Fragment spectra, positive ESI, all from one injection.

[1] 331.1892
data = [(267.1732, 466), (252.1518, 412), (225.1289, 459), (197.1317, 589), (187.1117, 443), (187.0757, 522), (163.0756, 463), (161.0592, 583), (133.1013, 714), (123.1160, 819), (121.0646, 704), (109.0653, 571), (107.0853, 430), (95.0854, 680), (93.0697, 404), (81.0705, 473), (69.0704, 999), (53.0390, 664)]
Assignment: Ion C20H27O4+, likely [M+H]+ of C20H26O4; structure open. It comes off at 341 s.
Peak assignments: 267.1732 C19H23O+; 252.1518 C18H20O+•; 197.1317 C15H17+; 187.1117 C13H15O+; 187.0757 C12H11O2+; 163.0756 C10H11O2+; 161.0592 C10H9O2+; 133.1013 C10H13+; 123.1160 C9H15+; 121.0646 C8H9O+; 109.0653 C7H9O+; 107.0853 C8H11+; 95.0854 C7H11+; 93.0697 C7H9+; 81.0705 C6H9+; 69.0704 C5H9+; 53.0390 C4H5+

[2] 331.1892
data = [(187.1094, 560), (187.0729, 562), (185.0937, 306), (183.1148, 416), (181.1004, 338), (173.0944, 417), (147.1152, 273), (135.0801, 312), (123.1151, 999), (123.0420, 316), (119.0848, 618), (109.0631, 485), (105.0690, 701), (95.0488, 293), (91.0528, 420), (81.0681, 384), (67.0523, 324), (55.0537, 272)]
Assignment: Ion C20H27O4+, likely [M+H]+ of C20H26O4; structure open. Much of the strong signal is not assigned to this ion. It comes off at 342 s.

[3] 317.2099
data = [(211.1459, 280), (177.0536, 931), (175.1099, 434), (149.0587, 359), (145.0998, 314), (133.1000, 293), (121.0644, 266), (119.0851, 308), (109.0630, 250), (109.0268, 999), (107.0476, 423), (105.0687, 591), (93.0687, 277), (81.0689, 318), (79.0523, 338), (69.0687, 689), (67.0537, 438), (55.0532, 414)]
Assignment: The ion is C20H29O3+. Another ion of the same compound would help confirm this. It comes off at 342 s.

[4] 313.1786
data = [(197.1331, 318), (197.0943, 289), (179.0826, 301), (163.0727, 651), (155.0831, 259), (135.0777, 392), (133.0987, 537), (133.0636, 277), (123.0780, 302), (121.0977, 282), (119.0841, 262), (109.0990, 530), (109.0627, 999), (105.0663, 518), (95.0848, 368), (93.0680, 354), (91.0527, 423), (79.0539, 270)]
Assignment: The ion is C20H25O3+. Much of the strong signal is not assigned to this ion. It comes off at 342 s.

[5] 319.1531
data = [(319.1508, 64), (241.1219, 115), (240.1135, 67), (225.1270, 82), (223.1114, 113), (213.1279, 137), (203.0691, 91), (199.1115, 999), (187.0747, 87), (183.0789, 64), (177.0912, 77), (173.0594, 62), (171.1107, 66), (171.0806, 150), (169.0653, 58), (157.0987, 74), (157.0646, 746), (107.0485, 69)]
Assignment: Ion C18H23O5+, likely [M+H]+ of C18H22O5; structure open. It comes off at 341 s.
Peak assignments: 319.1508 C18H23O5+ (precursor); 241.1219 C16H17O2+; 225.1270 C16H17O+; 223.1114 C16H15O+; 213.1279 C15H17O+; 199.1115 C14H15O+; 187.0747 C12H11O2+; 177.0912 C11H13O2+; 173.0594 C11H9O2+; 171.0806 C12H11O+; 169.0653 C12H9O+; 157.0646 C11H9O+; 107.0485 C7H7O+

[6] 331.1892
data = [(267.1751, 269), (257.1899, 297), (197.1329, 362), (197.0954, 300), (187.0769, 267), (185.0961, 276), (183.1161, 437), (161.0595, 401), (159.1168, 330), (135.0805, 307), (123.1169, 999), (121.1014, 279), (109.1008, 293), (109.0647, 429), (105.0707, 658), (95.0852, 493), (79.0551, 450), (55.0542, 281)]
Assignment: Ion C20H27O4+, likely [M+H]+ of C20H26O4; structure open. It comes off at 340 s.
Peak assignments: 267.1751 C19H23O+; 257.1899 C18H25O+; 197.1329 C15H17+; 197.0954 C14H13O+; 185.0961 C13H13O+; 183.1161 C14H15+; 161.0595 C10H9O2+; 159.1168 C12H15+; 135.0805 C9H11O+; 123.1169 C9H15+; 121.1014 C9H13+; 109.1008 C8H13+; 109.0647 C7H9O+; 105.0707 C8H9+; 95.0852 C7H11+; 79.0551 C6H7+; 55.0542 C4H7+
Possible structures for C20H26O4 [M+H]+ (probability): 0.11 Jolkinolide B, CC1=C2C3OC34CCC3C(C)(C)CCCC3(C)C4C3OC23OC1=O; 0.89 other

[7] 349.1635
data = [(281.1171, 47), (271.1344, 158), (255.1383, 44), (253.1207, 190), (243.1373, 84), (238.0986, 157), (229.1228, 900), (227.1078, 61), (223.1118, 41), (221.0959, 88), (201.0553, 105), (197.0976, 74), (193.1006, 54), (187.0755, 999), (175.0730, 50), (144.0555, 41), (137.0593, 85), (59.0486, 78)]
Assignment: Ion C19H25O6+, likely [M+H]+ of C19H24O6; structure open. This scan alone may not settle the call. It comes off at 339 s.
Peak assignments: 281.1171 C18H17O3+; 255.1383 C17H19O2+; 243.1373 C16H19O2+; 238.0986 C16H14O2+•; 229.1228 C15H17O2+; 227.1078 C15H15O2+; 223.1118 C16H15O+; 221.0959 C16H13O+; 201.0553 C12H9O3+; 187.0755 C12H11O2+; 137.0593 C8H9O2+; 59.0486 C3H7O+

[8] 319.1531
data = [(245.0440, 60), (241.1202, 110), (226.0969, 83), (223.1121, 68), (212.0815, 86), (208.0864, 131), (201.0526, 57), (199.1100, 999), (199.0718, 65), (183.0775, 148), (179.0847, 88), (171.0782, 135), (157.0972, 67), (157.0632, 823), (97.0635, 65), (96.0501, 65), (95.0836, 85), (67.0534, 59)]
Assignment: Tentative composition C18H23O5+. This scan alone may not settle the call. It comes off at 342 s.

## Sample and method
Species: Sandwithia guyanensis
MS platform: 6520 Quadrupole Time-of-Flight LC/MS
Preparation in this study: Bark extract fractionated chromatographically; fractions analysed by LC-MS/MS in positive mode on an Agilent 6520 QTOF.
Fraction: F13
Material: bark
Title: Sandwithia guyanensis extract and fractions
